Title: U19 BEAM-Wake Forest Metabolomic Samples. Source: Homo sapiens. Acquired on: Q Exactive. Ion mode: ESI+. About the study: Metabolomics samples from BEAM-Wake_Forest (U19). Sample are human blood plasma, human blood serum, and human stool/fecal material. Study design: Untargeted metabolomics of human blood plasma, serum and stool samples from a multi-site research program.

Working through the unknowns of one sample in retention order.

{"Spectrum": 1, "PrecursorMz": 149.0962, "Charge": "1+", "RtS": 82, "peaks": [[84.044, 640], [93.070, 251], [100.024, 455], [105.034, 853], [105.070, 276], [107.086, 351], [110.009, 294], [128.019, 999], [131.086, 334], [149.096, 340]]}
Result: Composition C10H13O+; not identified further.

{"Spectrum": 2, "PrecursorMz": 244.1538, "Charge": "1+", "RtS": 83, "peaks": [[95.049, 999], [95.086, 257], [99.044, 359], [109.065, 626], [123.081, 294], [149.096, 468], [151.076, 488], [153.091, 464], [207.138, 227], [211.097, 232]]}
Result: Best ion formula, uncertain: C12H22NO4+. A better scan would help confirm this.
Peak formulas, by exact mass: 153.091: C9H13O2+ (loss of C3H9NO2) | 151.076: C9H11O2+ (loss of C3H11NO2) | 149.096: C10H13O+ (loss of C2H9NO3) | 123.081: C8H11O+ | 109.065: C7H9O+ | 99.044: C5H7O2+ | 95.086: C7H11+ | 95.049: C6H7O+

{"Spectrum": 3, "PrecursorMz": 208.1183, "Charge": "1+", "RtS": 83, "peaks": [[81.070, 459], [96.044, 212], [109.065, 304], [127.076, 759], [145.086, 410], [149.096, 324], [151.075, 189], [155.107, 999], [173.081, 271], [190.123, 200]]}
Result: Composition C8H18NO5+; not identified further.
Peak formulas, by exact mass: 173.081: C8H13O4+ (loss of H2O + NH3) | 145.086: C7H13O3+ (loss of CH5NO2) | 127.076: C7H11O2+ (loss of CH7NO3) | 109.065: C7H9O+ (loss of CH9NO4) | 81.070: C6H9+

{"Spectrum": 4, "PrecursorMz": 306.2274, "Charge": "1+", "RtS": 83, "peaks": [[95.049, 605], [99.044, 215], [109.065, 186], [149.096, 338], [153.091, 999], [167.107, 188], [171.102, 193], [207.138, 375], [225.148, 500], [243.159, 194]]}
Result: Best ion formula, uncertain: C15H32NO5+.
Peak formulas, by exact mass: 243.159: C13H23O4+ (loss of C2H9NO) | 225.148: C13H21O3+ (loss of C2H11NO2) | 207.138: C13H19O2+ (loss of C2H13NO3) | 167.107: C10H15O2+ | 153.091: C9H13O2+ | 149.096: C10H13O+ | 109.065: C7H9O+ | 99.044: C5H7O2+ | 95.049: C6H7O+

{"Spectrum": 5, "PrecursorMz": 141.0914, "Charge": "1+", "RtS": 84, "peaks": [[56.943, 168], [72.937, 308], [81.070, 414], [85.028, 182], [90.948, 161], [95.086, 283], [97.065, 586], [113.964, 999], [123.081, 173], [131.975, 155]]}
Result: Composition C8H13O2+; not identified further. Some main peaks are unassigned, so the spectrum may be mixed.

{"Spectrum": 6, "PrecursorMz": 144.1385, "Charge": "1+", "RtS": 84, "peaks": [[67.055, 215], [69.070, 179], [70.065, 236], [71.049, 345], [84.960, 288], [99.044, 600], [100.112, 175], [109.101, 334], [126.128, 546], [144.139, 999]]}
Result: Ion C8H18NO+, likely [M+H]+ of C8H17NO; structure open.
Peak formulas, by exact mass: 144.139: C8H18NO+ precursor | 126.128: C8H16N+ (loss of H2O) | 109.101: C8H13+ (loss of H2O + NH3) | 100.112: C6H14N+ (loss of C2H4O) | 71.049: C4H7O+ (loss of C4H11N) | 70.065: C4H8N+ (loss of C4H10O) | 69.070: C5H9+ (loss of C3H9NO) | 67.055: C5H7+ (loss of C3H11NO)

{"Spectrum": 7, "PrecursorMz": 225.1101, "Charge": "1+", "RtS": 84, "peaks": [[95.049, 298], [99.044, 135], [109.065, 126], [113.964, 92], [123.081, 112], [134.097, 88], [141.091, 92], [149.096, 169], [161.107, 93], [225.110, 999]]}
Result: Ion C10H18NaO4+, likely [M+Na]+ of C10H18O4; structure open. A better scan would help confirm this.
Peak formulas, by exact mass: 225.110: C10H18NaO4+ precursor | 149.096: C10H13O+ (loss of H5NaO3) | 141.091: C8H13O2+ (loss of C2H5NaO2) | 123.081: C8H11O+ | 109.065: C7H9O+ | 99.044: C5H7O2+ | 95.049: C6H7O+

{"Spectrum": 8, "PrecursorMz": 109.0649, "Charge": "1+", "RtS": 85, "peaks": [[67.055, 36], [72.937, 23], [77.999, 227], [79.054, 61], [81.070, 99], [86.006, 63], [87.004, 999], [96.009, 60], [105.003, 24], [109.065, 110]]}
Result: Composition C7H9O+; not identified further. This ion alone may not settle the call. Some main peaks are unassigned, so the spectrum may be mixed.

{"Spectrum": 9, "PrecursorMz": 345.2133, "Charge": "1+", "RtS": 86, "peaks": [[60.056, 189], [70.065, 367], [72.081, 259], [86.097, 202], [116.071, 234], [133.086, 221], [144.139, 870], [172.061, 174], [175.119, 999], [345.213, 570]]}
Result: Best ion formula, uncertain: C15H29N4O5+. A better scan would help confirm this.
Peak formulas, by exact mass: 345.213: C15H29N4O5+ precursor | 175.119: C6H15N4O2+ | 172.061: C7H10NO4+ | 144.139: C8H18NO+ | 133.086: C6H13O3+ | 116.071: C5H10NO2+ | 86.097: C5H12N+ | 72.081: C4H10N+ | 70.065: C4H8N+

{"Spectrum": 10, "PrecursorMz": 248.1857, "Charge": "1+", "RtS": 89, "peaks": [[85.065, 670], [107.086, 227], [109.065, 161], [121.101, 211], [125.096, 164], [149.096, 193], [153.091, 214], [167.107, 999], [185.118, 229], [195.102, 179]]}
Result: Ion C12H26NO4+, likely [M+NH4]+ of C12H22O4; structure open.
Peak formulas, by exact mass: 185.118: C10H17O3+ (loss of C2H9NO) | 167.107: C10H15O2+ (loss of C2H11NO2) | 153.091: C9H13O2+ (loss of C3H13NO2) | 149.096: C10H13O+ (loss of C2H13NO3) | 125.096: C8H13O+ | 121.101: C9H13+ | 109.065: C7H9O+ | 107.086: C8H11+ | 85.065: C5H9O+

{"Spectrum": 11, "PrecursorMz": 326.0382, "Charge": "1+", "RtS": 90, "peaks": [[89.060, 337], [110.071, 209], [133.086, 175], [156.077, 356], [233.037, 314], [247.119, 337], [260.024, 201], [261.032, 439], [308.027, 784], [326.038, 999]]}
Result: Likely Urothion, CSc1c(C(O)CO)sc2nc3nc(N)[nH]c(=O)c3nc12 (C11H11N5O3S2, [M+H]+).
Structure candidates for C11H11N5O3S2 [M+H]+, most likely first: Urothion, CSc1c(C(O)CO)sc2nc3nc(N)[nH]c(=O)c3nc12, p=0.71 | something else, p=0.29
Peak formulas, by exact mass: 326.038: C11H12N5O3S2+ precursor | 308.027: C11H10N5O2S2+ (loss of H2O) | 261.032: C10H7N5O2S+• | 260.024: C10H6N5O2S+ (loss of CH6OS) | 233.037: C9H7N5OS+• | 110.071: C5H8N3+

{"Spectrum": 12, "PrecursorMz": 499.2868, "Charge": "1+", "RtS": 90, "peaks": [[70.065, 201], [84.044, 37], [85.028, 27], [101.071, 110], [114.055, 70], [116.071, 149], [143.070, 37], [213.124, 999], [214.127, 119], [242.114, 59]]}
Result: Small ions: 116.071 C5H10NO2+, 114.055 C5H8NO2+, 101.071 C4H9N2O+, 70.065 C4H8N+. Commonly read as 70.065 (proline immonium), though other structures fit.

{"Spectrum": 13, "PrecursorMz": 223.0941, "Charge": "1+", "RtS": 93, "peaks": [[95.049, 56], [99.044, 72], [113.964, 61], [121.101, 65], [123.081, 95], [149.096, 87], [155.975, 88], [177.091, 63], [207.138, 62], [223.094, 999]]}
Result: Best ion formula, uncertain: C10H16NaO4+.
Peak formulas, by exact mass: 223.094: C10H16NaO4+ precursor | 149.096: C10H13O+ (loss of H3NaO3) | 123.081: C8H11O+ | 121.101: C9H13+ | 99.044: C5H7O2+ | 95.049: C6H7O+

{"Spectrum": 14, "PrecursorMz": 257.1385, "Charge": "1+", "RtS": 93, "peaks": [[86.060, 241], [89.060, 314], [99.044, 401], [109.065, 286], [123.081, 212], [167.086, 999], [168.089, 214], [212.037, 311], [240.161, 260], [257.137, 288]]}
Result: Small ions: 123.081 C8H11O+, 109.065 C7H9O+, 99.044 C5H7O2+, 89.060 C4H9O2+, 86.060 C4H8NO+. Commonly read as 89.060 (polyethylene glycol unit), though other structures fit.

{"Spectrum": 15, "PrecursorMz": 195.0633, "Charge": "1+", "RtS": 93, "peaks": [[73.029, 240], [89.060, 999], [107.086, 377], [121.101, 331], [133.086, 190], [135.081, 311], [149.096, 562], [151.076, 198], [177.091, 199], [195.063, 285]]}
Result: Best ion formula, uncertain: C8H12NaO4+. This ion alone may not settle the call.
Peak formulas, by exact mass: 195.063: C8H12NaO4+ precursor | 89.060: C4H9O2+ | 73.029: C3H5O2+

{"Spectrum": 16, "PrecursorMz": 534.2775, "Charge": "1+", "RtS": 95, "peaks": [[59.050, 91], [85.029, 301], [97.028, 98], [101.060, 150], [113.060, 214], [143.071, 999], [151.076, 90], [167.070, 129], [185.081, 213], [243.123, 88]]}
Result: Best ion formula, uncertain: C21H44NO14+.
Peak formulas, by exact mass: 243.123: C12H19O5+ | 185.081: C9H13O4+ | 167.070: C9H11O3+ | 151.076: C9H11O2+ | 143.071: C7H11O3+ | 113.060: C6H9O2+ | 101.060: C5H9O2+ | 97.028: C5H5O2+ | 85.029: C4H5O2+ | 59.050: C3H7O+

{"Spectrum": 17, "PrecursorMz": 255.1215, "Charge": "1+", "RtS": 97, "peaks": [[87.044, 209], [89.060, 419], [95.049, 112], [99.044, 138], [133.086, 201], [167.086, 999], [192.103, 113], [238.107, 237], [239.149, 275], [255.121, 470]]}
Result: Small ions: 133.086 C6H13O3+, 99.044 C5H7O2+, 95.049 C6H7O+, 89.060 C4H9O2+, 87.044 C4H7O2+. Commonly read as 133.086 (polyethylene glycol unit), 89.060 (polyethylene glycol unit), though other structures fit.

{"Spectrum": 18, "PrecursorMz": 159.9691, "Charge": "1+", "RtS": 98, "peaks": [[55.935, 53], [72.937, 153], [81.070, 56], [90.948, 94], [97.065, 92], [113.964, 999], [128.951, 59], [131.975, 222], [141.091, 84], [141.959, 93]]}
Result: Likely inorganic or metal-containing ion.

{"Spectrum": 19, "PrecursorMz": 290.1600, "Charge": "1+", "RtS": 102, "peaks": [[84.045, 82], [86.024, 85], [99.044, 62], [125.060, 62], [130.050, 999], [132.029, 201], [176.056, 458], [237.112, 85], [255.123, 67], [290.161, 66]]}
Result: Best ion formula, uncertain: C13H24NO6+.
Peak formulas, by exact mass: 290.161: C13H24NO6+ precursor | 255.123: C13H19O5+ (loss of H2O + NH3) | 237.112: C13H17O4+ (loss of 2 H2O + NH3) | 176.056: C6H10NO5+ | 132.029: C4H6NO4+ | 130.050: C5H8NO3+ | 125.060: C7H9O2+ | 99.044: C5H7O2+ | 86.024: C3H4NO2+ | 84.045: C4H6NO+

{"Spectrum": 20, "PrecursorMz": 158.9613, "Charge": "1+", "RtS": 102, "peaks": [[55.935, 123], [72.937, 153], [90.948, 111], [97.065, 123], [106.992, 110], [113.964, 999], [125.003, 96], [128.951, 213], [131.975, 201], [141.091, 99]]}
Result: Likely inorganic or metal-containing ion.

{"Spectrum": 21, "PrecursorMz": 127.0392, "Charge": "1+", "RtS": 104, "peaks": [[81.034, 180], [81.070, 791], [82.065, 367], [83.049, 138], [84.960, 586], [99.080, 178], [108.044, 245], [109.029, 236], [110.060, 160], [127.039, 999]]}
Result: Best ion formula, uncertain: C6H7O3+. A better scan would help confirm this. Some main peaks are unassigned, so the spectrum may be mixed.

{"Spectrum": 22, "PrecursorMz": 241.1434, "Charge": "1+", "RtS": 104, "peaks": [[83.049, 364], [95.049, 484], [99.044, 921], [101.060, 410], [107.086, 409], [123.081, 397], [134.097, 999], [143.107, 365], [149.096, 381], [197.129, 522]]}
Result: Small ions: 149.096 C10H13O+, 143.107 C8H15O2+, 134.097 C9H12N+, 123.081 C8H11O+, 107.086 C8H11+, 101.060 C5H9O2+, 99.044 C5H7O2+, 95.049 C6H7O+, 83.049 C5H7O+.

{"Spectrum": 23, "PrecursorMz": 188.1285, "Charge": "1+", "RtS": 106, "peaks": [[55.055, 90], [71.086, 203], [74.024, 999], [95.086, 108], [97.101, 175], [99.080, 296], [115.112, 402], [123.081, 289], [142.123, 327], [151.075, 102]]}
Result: Likely 2-amino-4-oxononanoic acid, CCCCCC(=O)CC(N)C(=O)O (C9H17NO3, [M+H]+). Class: Carboxylic acids and derivatives.
Structure candidates for C9H17NO3 [M+H]+, most likely first: 2-amino-4-oxononanoic acid, CCCCCC(=O)CC(N)C(=O)O, p=0.70 | something else, p=0.30
Peak formulas, by exact mass: 142.123: C8H16NO+ (loss of CH2O2) | 123.081: C8H11O+ (loss of CH7NO2) | 115.112: C7H15O+ from *CC(=O)CCCCC | 99.080: C6H11O+ from *C(=O)CCCCC | 97.101: C7H13+ (loss of C2H5NO3) | 95.086: C7H11+ (loss of C2H7NO3) | 74.024: C2H4NO2+ | 71.086: C5H11+ from *CCCCC | 55.055: C4H7+

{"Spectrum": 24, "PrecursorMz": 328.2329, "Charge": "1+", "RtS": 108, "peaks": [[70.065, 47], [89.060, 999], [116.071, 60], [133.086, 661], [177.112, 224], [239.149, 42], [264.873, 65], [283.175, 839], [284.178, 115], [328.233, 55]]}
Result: Tentatively CCOCCOCCOCCOCCOCCOCCO (C14H30O7, [M+NH4]+). Class: Organooxygen compounds.
Structure candidates for C14H30O7 [M+NH4]+, most likely first: CCOCCOCCOCCOCCOCCOCCO, p=0.60 | something else, p=0.40
Peak formulas, by exact mass: 328.233: C14H34NO7+ precursor | 283.175: C12H27O7+ (loss of C2H7N) | 239.149: C10H23O6+ (loss of C4H11NO) | 177.112: C8H17O4+ | 133.086: C6H13O3+ | 89.060: C4H9O2+

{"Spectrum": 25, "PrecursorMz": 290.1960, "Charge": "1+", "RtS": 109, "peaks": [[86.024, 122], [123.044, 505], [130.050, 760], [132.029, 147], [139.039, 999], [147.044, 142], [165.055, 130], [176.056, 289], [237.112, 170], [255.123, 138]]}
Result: A weak lead: CAR 7:0;O, C14H27NO5, [M+H]+. A better scan would help confirm this.
Peak formulas, by exact mass: 176.056: C6H10NO5+ | 147.044: C9H7O2+ | 139.039: C7H7O3+ | 132.029: C4H6NO4+ | 130.050: C5H8NO3+ | 123.044: C7H7O2+ | 86.024: C3H4NO2+

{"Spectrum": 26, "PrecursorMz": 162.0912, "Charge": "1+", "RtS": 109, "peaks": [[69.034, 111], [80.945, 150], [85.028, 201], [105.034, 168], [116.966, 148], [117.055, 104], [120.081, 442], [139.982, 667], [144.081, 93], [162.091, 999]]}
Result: Best ion formula, uncertain: C10H12NO+.

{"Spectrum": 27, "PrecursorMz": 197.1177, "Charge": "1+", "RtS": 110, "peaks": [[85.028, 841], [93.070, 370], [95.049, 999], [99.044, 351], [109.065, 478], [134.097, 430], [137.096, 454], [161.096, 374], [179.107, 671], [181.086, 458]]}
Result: Neutral losses: H2O to 179.107, 2 H2O to 161.096, C2H4O2 to 137.096. Small ions: 137.096 C9H13O+, 134.097 C9H12N+, 109.065 C7H9O+, 99.044 C5H7O2+, 95.049 C6H7O+, 93.070 C7H9+, 85.028 C4H5O2+.

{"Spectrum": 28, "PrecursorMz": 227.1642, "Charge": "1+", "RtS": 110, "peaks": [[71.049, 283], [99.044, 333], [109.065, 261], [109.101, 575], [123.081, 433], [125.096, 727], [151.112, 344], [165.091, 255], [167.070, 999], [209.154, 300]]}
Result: Ion C13H23O3+, likely [M+H]+ of C13H22O3; structure open.
Peak formulas, by exact mass: 209.154: C13H21O2+ (loss of H2O) | 165.091: C10H13O2+ (loss of C3H10O) | 151.112: C10H15O+ (loss of C3H8O2) | 125.096: C8H13O+ | 123.081: C8H11O+ | 109.101: C8H13+ | 109.065: C7H9O+ | 99.044: C5H7O2+ | 71.049: C4H7O+

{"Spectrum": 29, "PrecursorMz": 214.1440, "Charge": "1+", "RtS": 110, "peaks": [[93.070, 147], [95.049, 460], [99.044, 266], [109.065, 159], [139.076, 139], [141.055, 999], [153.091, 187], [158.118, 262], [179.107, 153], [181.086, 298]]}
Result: Best ion formula, uncertain: C11H20NO3+.
Peak formulas, by exact mass: 179.107: C11H15O2+ (loss of H2O + NH3) | 158.118: C8H16NO2+ (loss of C3H4O) | 153.091: C9H13O2+ (loss of C2H7NO) | 141.055: C7H9O3+ (loss of C4H11N) | 139.076: C8H11O2+ (loss of C3H9NO) | 109.065: C7H9O+ | 99.044: C5H7O2+ | 95.049: C6H7O+ | 93.070: C7H9+

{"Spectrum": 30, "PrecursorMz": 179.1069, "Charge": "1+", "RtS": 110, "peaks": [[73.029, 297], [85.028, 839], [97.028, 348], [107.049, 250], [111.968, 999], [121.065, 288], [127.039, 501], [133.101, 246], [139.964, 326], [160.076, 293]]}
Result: Neutral losses: CH2O2 to 133.101. Small ions: 133.101 C10H13+, 121.065 C8H9O+, 107.049 C7H7O+, 97.028 C5H5O2+, 85.028 C4H5O2+, 73.029 C3H5O2+.
